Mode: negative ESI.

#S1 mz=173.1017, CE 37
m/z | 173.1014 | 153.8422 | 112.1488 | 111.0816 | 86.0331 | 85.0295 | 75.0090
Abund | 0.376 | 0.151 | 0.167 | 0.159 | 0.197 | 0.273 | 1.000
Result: C8H14NO3-; most likely C8H15NO3 as [M-H]-. No structure assigned. What was isolated is the M+1 isotope of that ion. Elutes at 15.6 min.

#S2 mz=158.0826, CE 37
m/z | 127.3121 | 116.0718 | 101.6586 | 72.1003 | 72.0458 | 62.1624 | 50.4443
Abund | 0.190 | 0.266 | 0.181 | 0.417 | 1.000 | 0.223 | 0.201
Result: C7H12NO3-; most likely C7H13NO3 as [M-H]-. No structure assigned. Elutes at 15.6 min.
Assigned peaks: 72.0458 = C3H6NO- (loss of C4H6O2) | 116.0718 = C5H10NO2- (loss of C2H2O)

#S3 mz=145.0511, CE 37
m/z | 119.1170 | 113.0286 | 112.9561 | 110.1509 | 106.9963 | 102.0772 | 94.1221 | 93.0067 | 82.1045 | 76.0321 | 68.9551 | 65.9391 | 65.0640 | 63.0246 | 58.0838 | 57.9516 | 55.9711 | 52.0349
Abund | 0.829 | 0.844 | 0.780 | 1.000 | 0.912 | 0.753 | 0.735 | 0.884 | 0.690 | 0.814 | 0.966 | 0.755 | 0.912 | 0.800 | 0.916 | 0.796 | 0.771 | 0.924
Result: Composition C6H9O4-; not identified further. Some main peaks are unassigned, so the spectrum may be mixed. Elutes at 15.6 min.

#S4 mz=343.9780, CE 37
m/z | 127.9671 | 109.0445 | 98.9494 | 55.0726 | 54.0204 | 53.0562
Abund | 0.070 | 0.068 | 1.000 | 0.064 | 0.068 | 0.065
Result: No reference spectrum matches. Tentative formulas, best first: C13H5ClF2NO6- (score 0.18, explains 55%). Elutes at 15.6 min.

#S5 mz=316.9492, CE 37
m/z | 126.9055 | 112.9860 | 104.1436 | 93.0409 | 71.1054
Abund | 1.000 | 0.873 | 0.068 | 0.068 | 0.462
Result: Reads as inorganic or metal-containing ion. The spectrum may be mixed. Elutes at 15.6 min.

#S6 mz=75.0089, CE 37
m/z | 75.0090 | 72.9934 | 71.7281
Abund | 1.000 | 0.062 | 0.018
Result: Composition C2H3O3-; not identified further. May be an in-source fragment. Elutes at 15.7 min.

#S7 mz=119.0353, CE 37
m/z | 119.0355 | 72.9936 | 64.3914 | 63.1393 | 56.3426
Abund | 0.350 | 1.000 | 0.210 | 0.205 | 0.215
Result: Composition C4H7O4-; not identified further. A better scan would help confirm this. Elutes at 15.7 min.
Assigned peaks: 72.9936 = C2HO3- (loss of C2H6O) | 119.0355 = C4H7O4- precursor

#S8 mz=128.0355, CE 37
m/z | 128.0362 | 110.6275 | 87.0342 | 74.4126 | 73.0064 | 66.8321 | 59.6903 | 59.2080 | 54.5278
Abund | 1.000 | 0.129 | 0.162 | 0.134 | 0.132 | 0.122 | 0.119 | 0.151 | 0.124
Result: Composition C5H6NO3-; not identified further. A better scan would help confirm this. Some main peaks are unassigned, so the spectrum may be mixed. Elutes at 15.7 min.

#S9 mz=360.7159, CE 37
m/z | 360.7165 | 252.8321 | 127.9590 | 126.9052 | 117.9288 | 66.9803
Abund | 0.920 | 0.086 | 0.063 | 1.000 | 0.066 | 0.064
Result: Reads as inorganic or metal-containing ion. Elutes at 15.8 min.

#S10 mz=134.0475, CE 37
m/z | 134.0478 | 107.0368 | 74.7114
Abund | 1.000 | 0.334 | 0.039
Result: Composition C5H4N5-; not identified further. A better scan would help confirm this. Elutes at 15.8 min.
Assigned peaks: 107.0368 = C4H3N4- (loss of HCN) | 134.0478 = C5H4N5- precursor

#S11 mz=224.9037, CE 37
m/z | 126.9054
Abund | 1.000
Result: Reads as inorganic or metal-containing ion. Elutes at 15.8 min.

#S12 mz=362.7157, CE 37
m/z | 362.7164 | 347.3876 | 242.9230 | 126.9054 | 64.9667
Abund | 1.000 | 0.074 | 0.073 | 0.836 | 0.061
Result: Reads as inorganic or metal-containing ion. Elutes at 15.8 min.

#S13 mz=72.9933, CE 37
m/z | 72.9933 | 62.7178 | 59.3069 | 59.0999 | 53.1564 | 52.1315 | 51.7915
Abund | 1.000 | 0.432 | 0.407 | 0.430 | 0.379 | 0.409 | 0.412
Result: Composition C2HO3-; not identified further. A better scan would help confirm this. Some main peaks are unassigned, so the spectrum may be mixed. Elutes at 15.8 min.

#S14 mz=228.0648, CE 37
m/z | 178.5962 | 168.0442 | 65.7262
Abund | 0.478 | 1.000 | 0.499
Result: Best ion formula, uncertain: C6H15NO6P-. A better scan would help confirm this. Elutes at 15.9 min.
Assigned peaks: 168.0442 = C4H11NO4P- (loss of C2H4O2)

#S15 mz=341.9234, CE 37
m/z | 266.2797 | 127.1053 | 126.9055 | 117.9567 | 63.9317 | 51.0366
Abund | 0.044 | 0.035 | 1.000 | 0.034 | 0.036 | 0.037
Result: Reads as inorganic or metal-containing ion. Elutes at 15.9 min.

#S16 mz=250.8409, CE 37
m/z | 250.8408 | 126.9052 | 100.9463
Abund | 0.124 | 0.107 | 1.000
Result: Reads as inorganic or metal-containing ion. Elutes at 15.9 min.

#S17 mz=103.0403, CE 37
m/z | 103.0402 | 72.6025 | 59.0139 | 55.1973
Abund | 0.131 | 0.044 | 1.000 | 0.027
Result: Composition C4H7O3-; not identified further. A better scan would help confirm this. Elutes at 15.9 min.
Assigned peaks: 59.0139 = C2H3O2- (loss of C2H4O) | 103.0402 = C4H7O3- precursor

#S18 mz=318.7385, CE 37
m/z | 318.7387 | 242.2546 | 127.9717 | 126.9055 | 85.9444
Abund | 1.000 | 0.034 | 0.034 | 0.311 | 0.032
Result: Reads as inorganic or metal-containing ion. Elutes at 15.9 min.

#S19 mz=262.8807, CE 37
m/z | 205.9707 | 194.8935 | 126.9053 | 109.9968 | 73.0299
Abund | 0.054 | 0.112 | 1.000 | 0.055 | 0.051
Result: Reads as inorganic or metal-containing ion. Elutes at 15.9 min.

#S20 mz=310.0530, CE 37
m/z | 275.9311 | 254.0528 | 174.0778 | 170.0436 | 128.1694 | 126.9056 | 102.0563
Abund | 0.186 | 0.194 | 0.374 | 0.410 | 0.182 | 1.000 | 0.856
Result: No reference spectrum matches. No confident formula. Elutes at 15.9 min.

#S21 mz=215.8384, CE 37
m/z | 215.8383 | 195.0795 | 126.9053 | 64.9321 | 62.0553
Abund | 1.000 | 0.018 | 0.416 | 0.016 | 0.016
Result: Reads as inorganic or metal-containing ion. Elutes at 15.9 min.

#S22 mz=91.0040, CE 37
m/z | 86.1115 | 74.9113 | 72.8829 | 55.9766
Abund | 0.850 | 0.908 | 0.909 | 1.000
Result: Best ion formula, uncertain: C2H3O4-. Another ion of the same compound would help confirm this. Some main peaks are unassigned, so the spectrum may be mixed. Elutes at 16.0 min.

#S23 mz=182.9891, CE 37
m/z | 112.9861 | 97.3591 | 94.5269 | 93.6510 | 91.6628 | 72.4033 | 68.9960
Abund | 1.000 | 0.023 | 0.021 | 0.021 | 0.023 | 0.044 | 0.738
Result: Composition C3HF6O2-; not identified further. Elutes at 16.0 min.
Assigned peaks: 68.9960 = CF3- | 112.9861 = C2F3O2- (loss of CHF3)

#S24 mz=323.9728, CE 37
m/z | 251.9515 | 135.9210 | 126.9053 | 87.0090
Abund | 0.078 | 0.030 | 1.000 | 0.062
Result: Reads as inorganic or metal-containing ion. Elutes at 16.0 min.

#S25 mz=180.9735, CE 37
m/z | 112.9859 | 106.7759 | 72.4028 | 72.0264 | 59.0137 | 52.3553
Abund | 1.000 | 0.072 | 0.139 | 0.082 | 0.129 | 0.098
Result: Probably not a sample metabolite as such: salt cluster ion, C3HO4F3Na-. A better scan would help confirm this. Elutes at 16.0 min.

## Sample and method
Source: Mus musculus
Acquired on: Thermo Q Exactive Plus Orbitrap
Time: 60 min after glutamine
Genotype: wild type
Material: primary hepatocytes
Treatment: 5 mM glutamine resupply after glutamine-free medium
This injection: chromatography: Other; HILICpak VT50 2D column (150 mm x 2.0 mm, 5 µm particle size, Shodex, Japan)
Study: GLS2KO vs WT mouse hepatocytes
